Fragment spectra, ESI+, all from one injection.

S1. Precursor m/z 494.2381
m/z 137.0591;999 [C8H9O2+]  138.0621;100  147.0430;68 [C9H7O2+]  153.0538;832 [C8H9O3+]  154.0570;81  163.0746;376 [C10H11O2+]  177.0900;72 [C11H13O2+]  179.0690;979 [C10H11O3+]  180.0724;82  193.0854;269 [C11H13O3+]  217.1213;278 [C14H17O2+]  233.1171;102 [C14H17O3+]  357.1682;276 [C21H25O5+ loss of C4H11NO4]  439.1738;60.
[M+NH4]+ of C25H32O9; a weak lead is COc1cc(CCC(CC(CCc2cc(O)c(O)c(OC)c2)OC(C)=O)OC(C)=O)ccc1O or something close to it. Likely class: Diarylheptanoids. Observed at 332 s.
Ranked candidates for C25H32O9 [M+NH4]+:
COc1cc(CCC(CC(CCc2cc(O)c(O)c(OC)c2)OC(C)=O)OC(C)=O)ccc1O, p=0.39
none of these, p=0.61

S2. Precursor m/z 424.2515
m/z 124.0875;399  147.1152;481  149.1316;590 [C11H17+]  175.1484;300 [C13H19+]  196.1109;311 [C14H14N+]  204.0436;517  224.1053;402 [C15H14NO+]  239.1295;257 [C10H23O4S+ loss of C13H15N]  240.1382;283  254.1158;303  257.2244;307 [C19H29+ loss of C4H9NO4S]  270.1120;667  378.2462;445 [C22H36NO2S+ loss of CH2O2]  424.2503;999 [C23H38NO4S+ precursor].
Likely formula C23H37NO4S ([M+H]+, ion C23H38NO4S+). Observed at 333 s.

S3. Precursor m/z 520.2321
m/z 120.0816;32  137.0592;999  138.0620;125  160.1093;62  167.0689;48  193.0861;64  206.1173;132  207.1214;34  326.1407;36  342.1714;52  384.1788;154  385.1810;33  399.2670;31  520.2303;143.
Candidate ion formulas, none certain: C22H38N3O9S+ (93% of fragment height). Observed at 348 s.

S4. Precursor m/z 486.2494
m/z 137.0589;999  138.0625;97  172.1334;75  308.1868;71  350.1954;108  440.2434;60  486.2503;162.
Fragments with one fitting formula: 172.1334 C9H18NO2+. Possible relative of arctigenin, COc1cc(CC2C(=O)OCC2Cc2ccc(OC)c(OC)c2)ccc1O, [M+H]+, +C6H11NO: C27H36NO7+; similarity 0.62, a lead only. Observed at 348 s.

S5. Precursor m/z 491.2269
m/z 131.0478;79 [C9H7O+]  137.0596;655 [C8H9O2+]  161.0593;95 [C10H9O2+]  163.0734;345  167.0689;819 [C9H11O3+]  168.0725;92  177.0909;120 [C11H13O2+]  181.0868;102  193.0849;999 [C11H13O3+]  194.0886;122  207.1017;327 [C12H15O3+]  217.1217;160 [C14H17O2+]  221.1155;80 [C13H17O3+]  371.1823;79 [C22H27O5+ loss of C4H8O4].
[M+H]+ of C26H34O9; best candidate, uncertain: COc1cc(CCC(CC(CCc2cc(OC)c(O)c(OC)c2)OC(C)=O)OC(C)=O)ccc1O. Observed at 356 s.
Ranked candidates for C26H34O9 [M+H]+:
COc1cc(CCC(CC(CCc2cc(OC)c(O)c(OC)c2)OC(C)=O)OC(C)=O)ccc1O, p=0.67
none of these, p=0.33

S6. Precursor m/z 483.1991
m/z 131.0501;42  137.0590;685 [C8H9O2+]  138.0628;76  159.0406;66 [C8H8NaO2+]  163.0742;177 [C10H11O2+]  164.0785;34  177.0891;59 [C9H14NaO2+]  217.1208;114 [C14H17O2+]  341.1688;29 [C19H26NaO4+ loss of C6H6O4]  363.1565;193  364.1602;32  423.1782;230  424.1823;60  483.1986;999 [C25H32NaO8+ precursor].
[M+Na]+ of C25H32O8; best candidate, uncertain: Diacetoxy-1,7-bis-(4-hydroxy-3-methoxy-phenyl)heptane, COc1cc(CCC(CC(CCc2ccc(O)c(OC)c2)OC(C)=O)OC(C)=O)ccc1O. Likely class: Diarylheptanoids. Observed at 359 s.
Ranked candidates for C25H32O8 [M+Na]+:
Diacetoxy-1,7-bis-(4-hydroxy-3-methoxy-phenyl)heptane, COc1cc(CCC(CC(CCc2ccc(O)c(OC)c2)OC(C)=O)OC(C)=O)ccc1O, p=0.68
none of these, p=0.32

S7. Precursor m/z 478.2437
m/z 131.0483;72 [C9H7O+]  137.0591;999 [C8H9O2+]  138.0616;84  163.0748;468 [C10H11O2+]  164.0781;55  177.0897;160 [C11H13O2+]  185.0960;45 [C13H13O+]  191.1047;40  217.1214;230 [C14H17O2+]  218.1227;37  341.1732;85 [C21H25O4+ loss of C4H11NO4].
[M+NH4]+ of C25H32O8; best candidate, uncertain: Diacetoxy-1,7-bis-(4-hydroxy-3-methoxy-phenyl)heptane, COc1cc(CCC(CC(CCc2ccc(O)c(OC)c2)OC(C)=O)OC(C)=O)ccc1O. Observed at 360 s.
Ranked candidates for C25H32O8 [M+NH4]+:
Diacetoxy-1,7-bis-(4-hydroxy-3-methoxy-phenyl)heptane, COc1cc(CCC(CC(CCc2ccc(O)c(OC)c2)OC(C)=O)OC(C)=O)ccc1O, p=0.60
none of these, p=0.40

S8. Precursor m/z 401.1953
m/z 131.0483;128 [C9H7O+]  135.0435;131 [C8H7O2+]  137.0591;398 [C8H9O2+]  138.0642;32  148.0523;49  161.0589;78 [C10H9O2+]  163.0749;92 [C10H11O2+]  166.0613;60  173.0584;52 [C11H9O2+]  181.0849;999 [C10H13O3+]  182.0877;100  383.1485;47.
Composition C23H29O6+; not identified further. Likely class: Diarylheptanoids. A better scan would help confirm this. Observed at 361 s.
Ranked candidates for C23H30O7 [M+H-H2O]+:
COc1cc(CCC(O)CC(CCc2ccc(O)c(OC)c2)OC(C)=O)ccc1O, p=0.13
none of these, p=0.87

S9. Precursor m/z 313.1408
m/z 119.0853;80 [C9H11+ loss of C10H10O4]  133.1017;130 [C10H13+ loss of C9H8O4]  137.0593;448 [C8H9O2+ loss of C11H12O2]  138.0606;163  143.0869;120  146.0719;145 [C10H10O+•]  147.0791;102 [C10H11O+ loss of C9H10O3]  151.0747;999 [C9H11O2+ loss of C10H10O2]  152.0765;183  173.1308;155 [C13H17+ loss of C6H4O4]  177.0899;424 [C11H13O2+ loss of C8H8O2]  178.0908;89  191.1066;130 [C12H15O2+ loss of C7H6O2]  269.1905;99.
Tentative composition C19H21O4+. This spectrum alone may not be enough to confirm it. Observed at 362 s.

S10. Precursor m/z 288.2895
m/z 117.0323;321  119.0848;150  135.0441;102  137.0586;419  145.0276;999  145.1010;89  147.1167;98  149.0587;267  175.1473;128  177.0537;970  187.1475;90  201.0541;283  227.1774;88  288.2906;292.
Composition C17H38NO2+; not identified further. Observed at 363 s.

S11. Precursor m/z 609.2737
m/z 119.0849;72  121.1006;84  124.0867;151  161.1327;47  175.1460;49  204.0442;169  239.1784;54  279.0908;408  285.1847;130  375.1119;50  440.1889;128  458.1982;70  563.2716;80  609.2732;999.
Fragments with one fitting formula: 161.1327 C12H17+, 121.1006 C9H13+, 119.0849 C9H11+. Observed at 367 s.

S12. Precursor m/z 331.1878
m/z 93.0710;211  107.0850;274 [C8H11+]  109.1014;129 [C8H13+]  121.0993;184  133.1010;115 [C10H13+ loss of C8H15NaO4]  135.1160;235 [C10H15+ loss of C8H13NaO4]  139.0734;117 [C6H12NaO2+ loss of C12H16O2]  145.0278;578 [C9H5O2+ loss of C9H23NaO2]  149.0561;237 [C7H10NaO2+ loss of C11H18O2]  177.0537;999 [C10H9O3+ loss of C8H19NaO]  205.1193;217 [C11H18NaO2+ loss of C7H10O2]  270.2773;263  287.1966;222 [C17H28NaO2+ loss of CO2]  331.1869;417 [C18H28NaO4+ precursor].
Tentative composition C18H28NaO4+. Observed at 370 s.

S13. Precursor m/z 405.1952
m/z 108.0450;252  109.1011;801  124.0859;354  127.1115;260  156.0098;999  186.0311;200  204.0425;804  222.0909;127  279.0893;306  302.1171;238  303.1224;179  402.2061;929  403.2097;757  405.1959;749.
Fragments with one fitting formula: 124.0859 C6H10N3+, 109.1011 C8H13+, 108.0450 C6H6NO+. Observed at 371 s.

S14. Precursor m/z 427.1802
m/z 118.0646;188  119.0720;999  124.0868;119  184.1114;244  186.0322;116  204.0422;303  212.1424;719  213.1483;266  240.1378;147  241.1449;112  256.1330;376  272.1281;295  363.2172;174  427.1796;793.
Fragments with one fitting formula: 118.0646 C8H8N+. Candidate ion formulas, none certain: C22H27N4O3S+ (97% of fragment height). Observed at 374 s.

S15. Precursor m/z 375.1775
m/z 119.0821;54  131.0475;115 [C9H7O+]  137.0591;999 [C8H9O2+]  138.0632;120  151.0728;52  163.0755;503 [C10H11O2+]  177.0894;69 [C11H13O2+ loss of C10H14O4]  184.2071;45  233.1528;145 [C15H21O2+ loss of C6H6O4]  255.1329;51  268.2629;51  269.2650;139  315.1563;99 [C19H23O4+ loss of C2H4O2]  375.1808;504 [C21H27O6+ precursor].
[M+H]+ of C21H26O6; best candidate, uncertain: Hexahydrocurcumin, COc1cc(CCC(=O)CC(O)CCc2ccc(O)c(OC)c2)ccc1O. Observed at 380 s.
Ranked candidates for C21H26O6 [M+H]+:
Hexahydrocurcumin, COc1cc(CCC(=O)CC(O)CCc2ccc(O)c(OC)c2)ccc1O, p=0.51
COc1cc(CCC(=O)CC(O)CCc2ccc(O)c(CO)c2)ccc1O, p=0.03
none of these, p=0.46

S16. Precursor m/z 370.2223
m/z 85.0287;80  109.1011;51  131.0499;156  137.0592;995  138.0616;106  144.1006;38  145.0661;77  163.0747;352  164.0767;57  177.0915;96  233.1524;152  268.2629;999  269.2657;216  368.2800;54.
Fragments with one fitting formula: 109.1011 C8H13+, 85.0287 C4H5O2+. Observed at 381 s.

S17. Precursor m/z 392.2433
m/z 137.0589;999 [C8H9O2+]  138.0628;82  145.0282;86 [C9H5O2+]  168.1743;225 [C11H22N+]  169.1774;31  177.0539;123 [C10H9O3+]  194.1532;53 [C12H20NO+ loss of C10H14O4]  210.1848;40  214.1797;261 [C12H24NO2+ loss of C10H10O3]  346.2370;105 [C21H32NO3+ loss of CH2O2]  392.2434;167 [C22H34NO5+ precursor].
Likely formula C22H33NO5 ([M+H]+, ion C22H34NO5+). Observed at 382 s.

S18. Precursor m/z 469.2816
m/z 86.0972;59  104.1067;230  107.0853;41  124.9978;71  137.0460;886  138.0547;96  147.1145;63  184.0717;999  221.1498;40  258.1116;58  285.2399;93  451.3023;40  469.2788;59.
Fragments with one fitting formula: 104.1067 C5H14NO+, 86.0972 C5H12N+. Often a marker: 104.1067 (choline); isomers are possible. Observed at 386 s.

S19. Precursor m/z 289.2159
m/z 95.0855;667 [C7H11+ loss of C12H18O2]  107.0849;549 [C8H11+ loss of C11H18O2]  109.1009;925 [C8H13+ loss of C11H16O2]  121.1007;867 [C9H13+ loss of C10H16O2]  123.1159;528 [C9H15+ loss of C10H14O2]  133.1012;737 [C10H13+ loss of C9H16O2]  135.1164;654 [C10H15+ loss of C9H14O2]  147.1160;821 [C11H15+ loss of C8H14O2]  149.1315;999 [C11H17+ loss of C8H12O2]  161.1320;781 [C12H17+ loss of C7H12O2]  175.1474;656 [C13H19+ loss of C6H10O2]  189.1630;583 [C14H21+ loss of C5H8O2]  215.1788;544 [C16H23+ loss of C3H6O2]  271.2427;682.
Composition C19H29O2+; not identified further. A better scan would help confirm this. Observed at 387 s.

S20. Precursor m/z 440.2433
m/z 110.0707;41  137.0592;999 [C8H9O2+]  138.0624;85  145.0281;62 [C9H5O2+]  160.1116;53 [C11H14N+]  177.0540;138 [C10H9O3+]  206.1165;95 [C12H16NO2+]  216.1745;140 [C15H22N+]  258.1861;42 [C17H24NO+ loss of C9H10O4]  262.1797;198 [C16H24NO2+ loss of C10H10O3]  304.1905;75 [C18H26NO3+ loss of C8H8O2]  394.2374;84 [C25H32NO3+ loss of CH2O2]  438.2279;35  440.2429;182 [C26H34NO5+ precursor].
Tentative composition C26H34NO5+. Observed at 398 s.

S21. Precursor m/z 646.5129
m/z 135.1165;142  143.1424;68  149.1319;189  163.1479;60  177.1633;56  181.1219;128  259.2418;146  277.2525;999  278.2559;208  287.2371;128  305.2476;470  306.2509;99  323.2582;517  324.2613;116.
Fragments with one fitting formula: 163.1479 C12H19+, 149.1319 C11H17+, 135.1165 C10H15+. Observed at 403 s.

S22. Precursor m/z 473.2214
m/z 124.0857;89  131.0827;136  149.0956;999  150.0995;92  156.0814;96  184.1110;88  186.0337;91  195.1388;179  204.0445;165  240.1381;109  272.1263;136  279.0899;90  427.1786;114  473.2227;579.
Losses from the precursor: C2H6O to 427.1786. Fragments with one fitting formula: 156.0814 C11H10N+. Observed at 414 s.

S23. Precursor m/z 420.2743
m/z 137.0590;999 [C8H9O2+]  138.0642;95  151.0748;125 [C9H11O2+]  158.1187;116  196.2056;104 [C13H26N+]  228.1940;40  238.2177;69  242.2129;106  284.2246;110  294.1679;66 [C16H24NO4+ loss of C8H14O]  374.2678;209 [C23H36NO3+ loss of CH2O2]  374.3109;65  375.2758;56  420.2751;300 [C24H38NO5+ precursor].
Tentative composition C24H38NO5+. Observed at 423 s.

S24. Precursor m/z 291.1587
m/z 99.0801;82 [C6H11O+ loss of C11H12O3]  117.0330;148 [C8H5O+ loss of C9H18O3]  137.0592;224 [C8H9O2+ loss of C9H14O2]  141.0906;211 [C8H13O2+ from *C(=O)C=C(O)CCCCC]  143.0485;228 [C10H7O+ loss of C7H16O3]  145.0277;711 [C9H5O2+ loss of C8H18O2]  149.0586;168 [C9H9O2+ from *C=Cc1ccc(O)c(OC)c1]  157.0636;77 [C11H9O+ loss of C6H14O3]  177.0542;999 [C10H9O3+ feruloyl acylium]  178.0568;99  203.0702;110 [C12H11O3+ loss of C5H12O]  241.1225;133 [C16H17O2+ loss of CH6O2]  273.1479;101 [C17H21O3+ loss of H2O]  291.1592;158 [C17H23O4+ precursor].
[M+H]+ of C17H22O4, probably 1-Dehydro-[6]-gingerdione, CCCCCC(O)=CC(=O)C=Cc1ccc(O)c(OC)c1. Observed at 429 s.
Ranked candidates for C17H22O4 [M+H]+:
1-Dehydro-[6]-gingerdione, CCCCCC(O)=CC(=O)C=Cc1ccc(O)c(OC)c1, p=0.74
none of these, p=0.26

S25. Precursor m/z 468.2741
m/z 137.0590;999 [C8H9O2+]  138.0629;127  160.1114;85 [C11H14N+]  166.0854;44 [C9H12NO2+]  206.1182;230 [C12H16NO2+]  207.1200;34  293.3014;60  332.2219;140 [C20H30NO3+ loss of C8H8O2]  333.2265;61  342.1700;110 [C20H24NO4+ loss of C8H14O]  343.1750;42  422.2679;124 [C27H36NO3+ loss of CH2O2]  423.2735;44  468.2744;217 [C28H38NO5+ precursor].
Likely formula C28H37NO5 ([M+H]+, ion C28H38NO5+). Observed at 437 s.

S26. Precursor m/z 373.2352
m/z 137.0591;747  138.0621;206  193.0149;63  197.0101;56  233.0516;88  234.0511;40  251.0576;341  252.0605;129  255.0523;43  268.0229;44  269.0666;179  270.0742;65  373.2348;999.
Likely 10-Gingerol, CCCCCCCCCC(O)CC(=O)CCc1ccc(O)c(OC)c1 or a close isomer (C21H34O4, [M+Na]+). Observed at 439 s.

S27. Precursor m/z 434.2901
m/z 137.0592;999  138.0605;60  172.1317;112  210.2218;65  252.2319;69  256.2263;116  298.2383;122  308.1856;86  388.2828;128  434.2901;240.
Losses from the precursor: CH2O2 to 388.2828. Candidate ion formulas, none certain: C25H40NO5+ (83% of fragment height). Assuming C25H40NO5+: peaks explained: 388.2828 C24H38NO3+, 308.1856 C17H26NO4+, 298.2383 C17H32NO3+, 256.2263 C15H30NO2+, 252.2319 C16H30NO+, 210.2218 C14H28N+, 172.1317 C9H18NO2+, 137.0592 C8H9O2+. Observed at 442 s.

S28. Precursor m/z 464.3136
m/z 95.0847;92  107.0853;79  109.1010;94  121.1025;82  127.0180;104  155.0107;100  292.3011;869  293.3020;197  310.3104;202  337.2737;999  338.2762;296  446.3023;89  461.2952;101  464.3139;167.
Tentative composition C23H47NO6P+. Observed at 443 s.

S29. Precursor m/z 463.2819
m/z 81.0707;65 [C6H9+]  95.0862;52 [C7H11+]  98.9845;107 [H4O4P+]  109.1007;143 [C8H13+]  121.0998;44 [C9H13+]  127.0143;141 [C2H8O4P+]  155.0080;79  183.0403;62 [C5H12O5P+]  201.0542;71 [C12H9O3+]  245.2292;48  263.2346;39  292.2997;51  337.2729;999 [C21H37O3+ loss of C2H7O4P]  338.2754;222.
[M+H]+ of C23H43O7P; a weak lead is CCCCCC=CCC=CCCCCCCCC(=O)OCC(O)COP(=O)(O)OCC or something close to it. Observed at 446 s.
Ranked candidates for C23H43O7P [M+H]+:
CCCCCC=CCC=CCCCCCCCC(=O)OCC(O)COP(=O)(O)OCC, p=0.41
CCCCCC=CCC=CCCCCCCCC(=O)OC(CO)COP(=O)(O)OCC (in silico), p=0.05
none of these, p=0.54

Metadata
MS platform: maXis
Run type: blank
Method: C18 reverse phase UHPLC, maXis Impact HD, ESI positive, LC-MS/MS
Project: GFOP - Food - Italy - Italy plate1
Accession: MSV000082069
